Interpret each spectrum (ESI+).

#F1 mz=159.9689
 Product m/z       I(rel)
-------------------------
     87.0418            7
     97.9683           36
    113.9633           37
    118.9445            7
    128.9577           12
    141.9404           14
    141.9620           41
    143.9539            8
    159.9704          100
Likely inorganic or metal-containing ion. Elutes at 0.5 min.

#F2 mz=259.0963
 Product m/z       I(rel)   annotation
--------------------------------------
    189.0533            4 C11H9O3+ loss of C4H6O
    201.0520            5
    203.0367            4
    205.0500           11 C11H9O4+ loss of C4H6
    213.0573            4
    227.0711            8 C14H11O3+ loss of CH4O
    228.0725            4
    229.0503           16 C13H9O4+ loss of C2H6
    230.0525            4
    259.0964          100 C15H15O4+ precursor
Likely formula C15H14O4 ([M+H]+, ion C15H15O4+). A better scan would help confirm this. Elutes at 0.4 min.
Ranked candidates for C15H14O4 [M+H]+: 0.11 5-Methoxyseselin, COc1cc2c(c3oc(=O)ccc13)C=CC(C)(C)O2; 0.08 5-methoxy-2,2-dimethylpyrano[3,2-h]chromen-9-one, COc1cc2ccc(=O)oc2c2c1C=CC(C)(C)O2; 0.07 4-methoxy-8,8-dimethylpyrano[2,3-f]chromen-2-one, COc1cc(=O)oc2c3c(ccc12)OC(C)(C)C=C3; 0.06 Alloxanthoxyletin, COc1cc2oc(=O)ccc2c2c1C=CC(C)(C)O2; 0.68 other

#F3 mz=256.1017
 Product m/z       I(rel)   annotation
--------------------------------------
     85.0306           13
    124.0393           47   C6H6NO2+
    129.0174           36    C5H5O4+
    129.0558           12    C6H9O3+
    147.0680           21
    157.0136           31 C6H5O5+ loss of C2H13NO3
    175.0619           22
    203.0558          100 C8H11O6+ loss of 2 H2O + NH3
    221.0661           28 C8H13O7+ loss of H2O + NH3
    229.0527           13
Tentative composition C8H18NO8+. A better scan would help confirm this. Elutes at 0.3 min.

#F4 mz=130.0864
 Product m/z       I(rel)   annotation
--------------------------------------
     84.0800           18 C5H10N+ loss of CH2O2
     86.0934            4
    111.0057            2
    111.0464            1
    113.9619            6
    114.0945            2
    130.0856          100 C6H12NO2+ precursor
Likely formula C6H11NO2 ([M+H]+, ion C6H12NO2+). Class: Carboxylic acids and derivatives. A better scan would help confirm this. Elutes at 0.3 min.
Ranked candidates for C6H11NO2 [M+H]+: 0.17 cycloleucine, NC1(C(=O)O)CCCC1; 0.83 other

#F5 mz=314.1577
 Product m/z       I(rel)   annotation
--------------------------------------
     87.0472            9
     99.0368           10
    117.0583           17
    118.0627            9
    121.0660           30     C8H9O+
    135.0642           26   C5H11O4+
    149.0605          100    C9H9O2+
    150.0480           11
    232.9618           10
    314.1614           53 C15H24NO6+ precursor
Tentative composition C15H24NO6+. A better scan would help confirm this. Elutes at 0.4 min.

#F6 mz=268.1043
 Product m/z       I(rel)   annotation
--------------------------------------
     97.0287           15    C5H5O2+
     98.9748            6
    136.0618          100    C5H6N5+
    137.0714           13   C7H9N2O+
    145.0487           13    C6H9O4+
    165.0593            6
    169.9240            8
    206.0045            6
    237.0283            7
    268.1037           31 C10H14N5O4+ precursor
Likely formula C10H13N5O4 ([M+H]+, ion C10H14N5O4+). Class: Purine nucleosides. Elutes at 0.5 min.
Ranked candidates for C10H13N5O4 [M+H]+: 0.24 Adenosine, Nc1ncnc2c1ncn2C1OC(CO)C(O)C1O; 0.04 2-(hydroxymethyl)-5-(2-imino-1H-purin-9-yl)oxolane-3,4-diol, N=c1nc2c(c[nH]1)ncn2C1OC(CO)C(O)C1O; 0.72 other

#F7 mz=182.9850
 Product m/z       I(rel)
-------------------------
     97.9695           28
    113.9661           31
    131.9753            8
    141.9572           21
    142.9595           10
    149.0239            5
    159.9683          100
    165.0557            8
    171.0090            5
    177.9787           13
Likely inorganic or metal-containing ion. Elutes at 0.4 min.

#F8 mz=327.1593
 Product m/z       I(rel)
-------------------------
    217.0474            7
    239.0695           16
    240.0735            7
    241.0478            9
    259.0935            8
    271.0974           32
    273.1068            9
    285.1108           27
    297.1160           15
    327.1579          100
Tentative composition C20H23O4+. Elutes at 0.4 min.

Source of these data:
Sample origin: Citrus sinensis
Acquired on: maXis 4G
Preparation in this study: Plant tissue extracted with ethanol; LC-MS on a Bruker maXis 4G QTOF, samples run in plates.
Sample: genotype: rootstock: Swingle; material: Leaf; strain: Hamlin; hlb disease rating: 1; health: Survivor
Title: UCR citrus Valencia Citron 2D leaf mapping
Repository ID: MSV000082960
